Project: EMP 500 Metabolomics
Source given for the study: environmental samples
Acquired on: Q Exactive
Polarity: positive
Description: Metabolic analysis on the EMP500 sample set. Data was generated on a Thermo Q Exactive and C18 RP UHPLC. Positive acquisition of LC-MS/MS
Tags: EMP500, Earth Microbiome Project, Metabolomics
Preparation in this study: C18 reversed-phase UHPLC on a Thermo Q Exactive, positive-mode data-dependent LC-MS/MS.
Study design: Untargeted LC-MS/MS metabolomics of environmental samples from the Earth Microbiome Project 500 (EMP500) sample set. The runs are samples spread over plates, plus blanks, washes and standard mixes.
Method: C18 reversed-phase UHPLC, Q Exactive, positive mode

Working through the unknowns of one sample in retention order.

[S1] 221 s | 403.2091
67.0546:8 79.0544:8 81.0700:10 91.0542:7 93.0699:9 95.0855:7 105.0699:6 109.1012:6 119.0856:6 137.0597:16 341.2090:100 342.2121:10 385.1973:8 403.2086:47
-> Best ion formula, uncertain: C21H32NaO6+. This ion alone may not settle the call. Confidence 0.84.
Assigned peaks: m/z 403.2086 C21H32NaO6+ precursor | m/z 385.1973 C21H30NaO5+ (loss of H2O) | m/z 341.2090 C20H30NaO3+ (loss of CH2O3) | m/z 137.0597 C8H9O2+ | m/z 119.0856 C9H11+ | m/z 109.1012 C8H13+ | m/z 105.0699 C8H9+ | m/z 95.0855 C7H11+ | m/z 93.0699 C7H9+ | m/z 91.0542 C7H7+ | m/z 81.0700 C6H9+ | m/z 79.0544 C6H7+ | m/z 67.0546 C5H7+

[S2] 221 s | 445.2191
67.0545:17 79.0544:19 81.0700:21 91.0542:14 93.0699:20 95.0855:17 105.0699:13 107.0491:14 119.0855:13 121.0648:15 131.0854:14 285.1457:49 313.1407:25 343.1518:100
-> Best ion formula, uncertain: C23H34NaO7+. This ion alone may not settle the call. Confidence 0.80.
Assigned peaks: m/z 343.1518 C18H24NaO5+ | m/z 313.1407 C17H22NaO4+ | m/z 285.1457 C16H22NaO3+ | m/z 131.0854 C10H11+ | m/z 121.0648 C8H9O+ | m/z 119.0855 C9H11+ | m/z 107.0491 C7H7O+ | m/z 105.0699 C8H9+ | m/z 95.0855 C7H11+ | m/z 93.0699 C7H9+ | m/z 91.0542 C7H7+ | m/z 81.0700 C6H9+ | m/z 79.0544 C6H7+ | m/z 67.0545 C5H7+

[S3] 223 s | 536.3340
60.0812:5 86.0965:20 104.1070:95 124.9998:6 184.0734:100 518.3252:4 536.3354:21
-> A weak lead: LPC 18:2;O, C26H50NO8P, [M+H]+. Confidence 0.95.
Assigned peaks: m/z 536.3354 C26H51NO8P+ precursor | m/z 184.0734 C5H15NO4P+ | m/z 124.9998 C2H6O4P+ | m/z 104.1070 C5H14NO+ | m/z 86.0965 C5H12N+ | m/z 60.0812 C3H10N+

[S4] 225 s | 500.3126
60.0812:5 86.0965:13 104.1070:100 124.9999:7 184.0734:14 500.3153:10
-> The ion is C26H47NO6P+. Class: Glycerophospholipids. Confidence 0.97.
Assigned peaks: m/z 500.3153 C26H47NO6P+ precursor | m/z 184.0734 C5H15NO4P+ | m/z 124.9999 C2H6O4P+ | m/z 104.1070 C5H14NO+ | m/z 86.0965 C5H12N+ | m/z 60.0812 C3H10N+

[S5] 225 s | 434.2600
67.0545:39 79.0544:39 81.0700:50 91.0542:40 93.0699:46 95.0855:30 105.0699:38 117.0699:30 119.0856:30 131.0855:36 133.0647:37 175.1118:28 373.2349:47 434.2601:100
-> Best ion formula, uncertain: C21H37N3NaO5+. This ion alone may not settle the call. Confidence 0.52.
Assigned peaks: m/z 434.2601 C21H37N3NaO5+ precursor | m/z 175.1118 C12H15O+ | m/z 133.0647 C9H9O+ | m/z 131.0855 C10H11+ | m/z 119.0856 C9H11+ | m/z 117.0699 C9H9+ | m/z 105.0699 C8H9+ | m/z 95.0855 C7H11+ | m/z 93.0699 C7H9+ | m/z 91.0542 C7H7+ | m/z 81.0700 C6H9+ | m/z 79.0544 C6H7+ | m/z 67.0545 C5H7+

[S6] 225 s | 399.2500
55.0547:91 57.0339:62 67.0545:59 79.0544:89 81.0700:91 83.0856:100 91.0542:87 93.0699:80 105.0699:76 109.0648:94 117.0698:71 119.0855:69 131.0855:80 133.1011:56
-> Best ion formula, uncertain: C23H36NaO4+. Confidence 0.53.
Assigned peaks: m/z 133.1011 C10H13+ | m/z 131.0855 C10H11+ | m/z 119.0855 C9H11+ | m/z 117.0698 C9H9+ | m/z 109.0648 C7H9O+ | m/z 105.0699 C8H9+ | m/z 93.0699 C7H9+ | m/z 91.0542 C7H7+ | m/z 83.0856 C6H11+ | m/z 81.0700 C6H9+ | m/z 79.0544 C6H7+ | m/z 67.0545 C5H7+ | m/z 57.0339 C3H5O+ | m/z 55.0547 C4H7+

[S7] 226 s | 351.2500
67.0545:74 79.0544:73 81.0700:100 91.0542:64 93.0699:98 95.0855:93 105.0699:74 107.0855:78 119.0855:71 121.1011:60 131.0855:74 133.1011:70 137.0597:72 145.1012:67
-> Best ion formula, uncertain: C21H35O4+. Confidence 0.74.
Assigned peaks: m/z 145.1012 C11H13+ | m/z 137.0597 C8H9O2+ | m/z 133.1011 C10H13+ | m/z 131.0855 C10H11+ | m/z 121.1011 C9H13+ | m/z 119.0855 C9H11+ | m/z 107.0855 C8H11+ | m/z 105.0699 C8H9+ | m/z 95.0855 C7H11+ | m/z 93.0699 C7H9+ | m/z 91.0542 C7H7+ | m/z 81.0700 C6H9+ | m/z 79.0544 C6H7+ | m/z 67.0545 C5H7+

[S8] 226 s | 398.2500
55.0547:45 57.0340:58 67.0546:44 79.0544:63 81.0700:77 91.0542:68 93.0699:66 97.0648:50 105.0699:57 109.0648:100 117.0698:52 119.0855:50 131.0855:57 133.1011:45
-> Small ions: 133.1011 C10H13+, 131.0855 C10H11+, 119.0855 C9H11+, 117.0698 C9H9+, 109.0648 C7H9O+, 105.0699 C8H9+, 97.0648 C6H9O+, 93.0699 C7H9+, 91.0542 C7H7+, 81.0700 C6H9+, 79.0544 C6H7+, 67.0546 C5H7+, 57.0340 C3H5O+, 55.0547 C4H7+. Possible markers: 91.0542 (benzyl or tropylium). Candidate ion formulas, none certain: C25H36NOS+ 0.17.

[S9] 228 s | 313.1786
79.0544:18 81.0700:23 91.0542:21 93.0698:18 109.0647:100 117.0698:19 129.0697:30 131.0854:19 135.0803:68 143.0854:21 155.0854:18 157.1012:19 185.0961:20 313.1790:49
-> Best ion formula, uncertain: C18H26NaO3+. This ion alone may not settle the call. Confidence 0.78.
Assigned peaks: m/z 313.1790 C18H26NaO3+ precursor | m/z 185.0961 C13H13O+ | m/z 157.1012 C12H13+ | m/z 155.0854 C12H11+ | m/z 143.0854 C11H11+ | m/z 135.0803 C9H11O+ | m/z 131.0854 C10H11+ | m/z 129.0697 C10H9+ | m/z 117.0698 C9H9+ | m/z 109.0647 C7H9O+ | m/z 93.0698 C7H9+ | m/z 91.0542 C7H7+ | m/z 81.0700 C6H9+ | m/z 79.0544 C6H7+

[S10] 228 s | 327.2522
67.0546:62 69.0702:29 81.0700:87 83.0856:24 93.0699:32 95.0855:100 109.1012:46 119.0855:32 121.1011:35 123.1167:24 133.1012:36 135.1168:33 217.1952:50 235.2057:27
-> A weak lead: MG 16:2, C19H34O4, [M+H]+. Confidence 0.67.
Assigned peaks: m/z 235.2057 C16H27O+ (loss of C3H8O3) | m/z 217.1952 C16H25+ | m/z 135.1168 C10H15+ | m/z 133.1012 C10H13+ | m/z 123.1167 C9H15+ | m/z 121.1011 C9H13+ | m/z 119.0855 C9H11+ | m/z 109.1012 C8H13+ | m/z 95.0855 C7H11+ | m/z 93.0699 C7H9+ | m/z 83.0856 C6H11+ | m/z 81.0700 C6H9+ | m/z 69.0702 C5H9+ | m/z 67.0546 C5H7+

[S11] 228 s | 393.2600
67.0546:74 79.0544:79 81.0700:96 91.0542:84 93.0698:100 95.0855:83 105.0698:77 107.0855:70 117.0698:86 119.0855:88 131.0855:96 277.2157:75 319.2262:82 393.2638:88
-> Likely formula C23H36O5 ([M+H]+, ion C23H37O5+). Confidence 0.80.
Assigned peaks: m/z 393.2638 C23H37O5+ precursor | m/z 319.2262 C20H31O3+ (loss of C3H6O2) | m/z 277.2157 C18H29O2+ | m/z 131.0855 C10H11+ | m/z 119.0855 C9H11+ | m/z 117.0698 C9H9+ | m/z 107.0855 C8H11+ | m/z 105.0698 C8H9+ | m/z 95.0855 C7H11+ | m/z 93.0698 C7H9+ | m/z 91.0542 C7H7+ | m/z 81.0700 C6H9+ | m/z 79.0544 C6H7+ | m/z 67.0546 C5H7+

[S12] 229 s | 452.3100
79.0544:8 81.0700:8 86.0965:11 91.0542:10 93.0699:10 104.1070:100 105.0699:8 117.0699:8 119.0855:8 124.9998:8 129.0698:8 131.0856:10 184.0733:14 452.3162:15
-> Likely formula C22H46NO6P ([M+H]+, ion C22H47NO6P+). Class: Glycerophospholipids. Confidence 0.75.
Assigned peaks: m/z 452.3162 C22H47NO6P+ precursor | m/z 184.0733 C5H15NO4P+ | m/z 131.0856 C10H11+ | m/z 129.0698 C10H9+ | m/z 124.9998 C2H6O4P+ | m/z 119.0855 C9H11+ | m/z 117.0699 C9H9+ | m/z 105.0699 C8H9+ | m/z 104.1070 C5H14NO+ | m/z 93.0699 C7H9+ | m/z 91.0542 C7H7+ | m/z 86.0965 C5H12N+ | m/z 81.0700 C6H9+ | m/z 79.0544 C6H7+

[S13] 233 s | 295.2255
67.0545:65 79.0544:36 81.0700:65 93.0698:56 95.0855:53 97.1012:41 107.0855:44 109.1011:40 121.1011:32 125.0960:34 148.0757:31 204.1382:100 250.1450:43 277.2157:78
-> The ion is C18H31O3+. Confidence 1.00.
Assigned peaks: m/z 277.2157 C18H29O2+ (loss of H2O) | m/z 125.0960 C8H13O+ | m/z 121.1011 C9H13+ | m/z 109.1011 C8H13+ | m/z 107.0855 C8H11+ | m/z 97.1012 C7H13+ | m/z 95.0855 C7H11+ | m/z 93.0698 C7H9+ | m/z 81.0700 C6H9+ | m/z 79.0544 C6H7+ | m/z 67.0545 C5H7+

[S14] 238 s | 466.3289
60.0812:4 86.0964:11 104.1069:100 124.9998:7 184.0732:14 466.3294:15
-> A weak lead: LPC O-15:1, C23H48NO6P, [M+H]+. Confidence 0.67.
Assigned peaks: m/z 466.3294 C23H49NO6P+ precursor | m/z 184.0732 C5H15NO4P+ | m/z 124.9998 C2H6O4P+ | m/z 104.1069 C5H14NO+ | m/z 86.0964 C5H12N+

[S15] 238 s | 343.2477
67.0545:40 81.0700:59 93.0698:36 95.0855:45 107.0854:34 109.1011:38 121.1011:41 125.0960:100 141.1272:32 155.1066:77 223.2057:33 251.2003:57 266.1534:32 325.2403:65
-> Likely formula C19H34O5 ([M+H]+, ion C19H35O5+). Confidence 0.77.
Assigned peaks: m/z 251.2003 C16H27O2+ (loss of C3H8O3) | m/z 223.2057 C15H27O+ | m/z 155.1066 C9H15O2+ | m/z 141.1272 C9H17O+ | m/z 125.0960 C8H13O+ | m/z 121.1011 C9H13+ | m/z 109.1011 C8H13+ | m/z 107.0854 C8H11+ | m/z 95.0855 C7H11+ | m/z 93.0698 C7H9+ | m/z 81.0700 C6H9+ | m/z 67.0545 C5H7+
